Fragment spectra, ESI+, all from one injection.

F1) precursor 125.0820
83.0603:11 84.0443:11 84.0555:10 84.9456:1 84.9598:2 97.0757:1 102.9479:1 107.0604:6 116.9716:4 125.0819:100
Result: Tentative composition C5H9N4+. It comes off at 8.4 min.

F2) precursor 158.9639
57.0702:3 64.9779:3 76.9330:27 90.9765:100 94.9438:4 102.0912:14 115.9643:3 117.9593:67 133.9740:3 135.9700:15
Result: Reads as inorganic or metal-containing ion. (p = 0.80). It comes off at 8.5 min.

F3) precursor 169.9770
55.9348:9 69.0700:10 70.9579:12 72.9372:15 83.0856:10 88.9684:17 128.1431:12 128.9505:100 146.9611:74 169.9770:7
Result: Reads as inorganic or metal-containing ion. (p = 0.80). It comes off at 8.5 min.

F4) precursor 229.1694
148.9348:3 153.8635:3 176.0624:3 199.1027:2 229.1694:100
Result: Tentative composition C15H21N2+. A better scan would help confirm this. It comes off at 8.5 min.

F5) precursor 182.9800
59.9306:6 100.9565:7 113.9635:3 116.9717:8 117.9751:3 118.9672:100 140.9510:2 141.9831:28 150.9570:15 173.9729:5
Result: Reads as inorganic or metal-containing ion. (p = 0.80). It comes off at 8.5 min.

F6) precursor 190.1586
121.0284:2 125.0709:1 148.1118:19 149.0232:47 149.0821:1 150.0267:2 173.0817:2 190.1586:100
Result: The ion is C13H20N+. A better scan would help confirm this. It comes off at 8.6 min.

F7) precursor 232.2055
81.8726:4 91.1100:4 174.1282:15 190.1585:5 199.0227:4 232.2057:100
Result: C16H26N+; most likely C16H25N as [M+H]+. No structure assigned. (p = 0.77). It comes off at 8.6 min.
Annotated peaks: 232.2057: C16H26N+ (precursor); 190.1585: C13H20N+ (C3H6 lost); 174.1282: C12H16N+ (C4H10 lost)

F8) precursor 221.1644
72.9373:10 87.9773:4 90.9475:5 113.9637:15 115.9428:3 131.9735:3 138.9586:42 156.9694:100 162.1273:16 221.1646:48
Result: Reads as inorganic or metal-containing ion. (p = 0.80). It comes off at 8.6 min.

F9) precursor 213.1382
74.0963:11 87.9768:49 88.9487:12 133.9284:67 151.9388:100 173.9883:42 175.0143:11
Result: Reads as inorganic or metal-containing ion. (p = 0.80). It comes off at 8.7 min.

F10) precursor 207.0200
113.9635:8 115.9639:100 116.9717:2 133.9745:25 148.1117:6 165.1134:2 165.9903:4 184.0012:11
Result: Reads as inorganic or metal-containing ion. A better scan would help confirm this. (p = 0.78). It comes off at 8.7 min.

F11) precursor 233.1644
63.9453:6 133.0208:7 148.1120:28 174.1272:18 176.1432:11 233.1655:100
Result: C14H21N2O+; most likely C14H20N2O as [M+H]+. No structure assigned. Class: Carboxylic acids and derivatives. (p = 0.90). It comes off at 8.7 min.
Structure candidates for C14H20N2O [M+H]+, most likely first: 1-(2,4,6-trimethylphenyl)-1,4-diazepan-2-one, Cc1cc(C)c(N2CCCNCC2=O)c(C)c1: 11%; other: 89%
Annotated peaks: 233.1655: C14H21N2O+ (precursor); 176.1432: C12H18N+ (C2H3NO lost); 174.1272: C12H16N+ (C2H5NO lost); 148.1120: C10H14N+ (C4H7NO lost)

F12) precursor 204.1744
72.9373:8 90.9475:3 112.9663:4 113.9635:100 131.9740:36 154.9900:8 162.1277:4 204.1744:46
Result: Tentative composition C14H22N+. This spectrum alone may not be enough to confirm it. Some main peaks are unassigned, so the spectrum may be mixed. It comes off at 8.7 min.

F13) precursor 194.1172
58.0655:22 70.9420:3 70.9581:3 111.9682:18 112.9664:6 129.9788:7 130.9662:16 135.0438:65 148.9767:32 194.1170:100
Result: C11H16NO2+; most likely C11H16NO2 as [M]+. No structure assigned. (p = 0.74). It comes off at 8.7 min.
Structure candidates for C11H16NO2 [M]+, most likely first: (4-carboxyphenyl)methyl-trimethylazanium, C[N+](C)(C)Cc1ccc(C(=O)O)cc1: 53%; other: 47%
Annotated peaks: 194.1170: C11H16NO2+ (precursor); 135.0438: C8H7O2+ (C3H9N lost); 58.0655: C3H8N+

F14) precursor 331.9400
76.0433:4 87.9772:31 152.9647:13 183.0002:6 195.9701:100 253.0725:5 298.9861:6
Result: Reads as inorganic or metal-containing ion. (p = 0.80). It comes off at 8.8 min.

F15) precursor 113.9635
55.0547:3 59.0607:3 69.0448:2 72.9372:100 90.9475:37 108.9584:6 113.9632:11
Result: Likely iron adduct ion: FeC2H4NO+. (p = 0.97). It comes off at 8.8 min.

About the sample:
Organism or sample type: Rattus
Mass spectrometer: Q Exactive
Study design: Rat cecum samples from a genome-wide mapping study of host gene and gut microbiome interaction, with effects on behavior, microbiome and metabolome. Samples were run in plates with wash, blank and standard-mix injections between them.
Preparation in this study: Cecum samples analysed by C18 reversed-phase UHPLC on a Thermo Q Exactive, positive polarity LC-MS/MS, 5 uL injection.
Material: cecum
Method: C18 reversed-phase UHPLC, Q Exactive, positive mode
Project: SEED - Rat Cecum
Repository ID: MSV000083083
